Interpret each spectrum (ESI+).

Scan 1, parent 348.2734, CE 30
136.062 999
57.071 506 C4H9+
101.060 446 C5H9O2+
85.102 351 C6H13+
71.086 338 C5H11+
95.086 331 C7H11+
83.086 328 C6H11+
70.929 307
97.102 301 C7H13+
107.086 284 C8H11+
169.087 269 C9H13O3+
81.071 262 C6H9+
313.273 248
55.055 241 C4H7+
121.101 229 C9H13+
299.316 212
109.101 212 C8H13+
69.071 207 C5H9+
123.117 199 C9H15+
111.011 178
135.118 147 C10H15+
61.011 141
239.237 138 C16H31O+
119.087 122 C9H11+
270.246 120
125.097 119 C8H13O+
113.061 115
77.006 110
137.133 109 C10H17+
129.055 103 C6H9O3+
133.101 96 C10H13+
74.098 93
141.091 92 C8H13O2+
332.178 92
147.084 90
331.096 86
Annotation?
Best ion formula, uncertain: C18H38NO5+. RT 962 s.

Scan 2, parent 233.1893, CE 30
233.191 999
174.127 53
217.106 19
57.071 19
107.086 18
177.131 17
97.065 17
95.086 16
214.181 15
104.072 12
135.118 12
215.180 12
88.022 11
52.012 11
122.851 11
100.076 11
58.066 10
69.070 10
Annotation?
C16H25O+; most likely C16H24O as [M+H]+. No structure assigned. RT 962 s.

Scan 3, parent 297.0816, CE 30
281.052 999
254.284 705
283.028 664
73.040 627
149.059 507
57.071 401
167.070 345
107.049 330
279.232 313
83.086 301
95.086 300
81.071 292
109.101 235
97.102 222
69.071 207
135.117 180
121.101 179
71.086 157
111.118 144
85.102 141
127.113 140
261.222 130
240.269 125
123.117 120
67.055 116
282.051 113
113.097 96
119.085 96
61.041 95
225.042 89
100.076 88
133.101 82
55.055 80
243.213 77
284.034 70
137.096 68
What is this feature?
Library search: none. No formula scored well. Low-mass fragments fit 127.113 C8H15O+, 113.097 C7H13O+, 111.118 C8H15+, 100.076 C5H10NO+, 95.086 C7H11+, 85.102 C6H13+, 83.086 C6H11+, 81.071 C6H9+, 73.040 C2H5N2O+, 71.086 C5H11+. RT 962 s.

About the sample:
Organism: Homo sapiens
Acquired on: Agilent 6545 QTOF
Preparation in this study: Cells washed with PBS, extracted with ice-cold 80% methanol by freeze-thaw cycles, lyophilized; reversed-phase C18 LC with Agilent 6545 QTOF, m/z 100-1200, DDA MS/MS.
Strain: MDA-MB-231
Material: breast cancer cells
Genotype: control (empty vector)
Extract: 80% methanol
Sample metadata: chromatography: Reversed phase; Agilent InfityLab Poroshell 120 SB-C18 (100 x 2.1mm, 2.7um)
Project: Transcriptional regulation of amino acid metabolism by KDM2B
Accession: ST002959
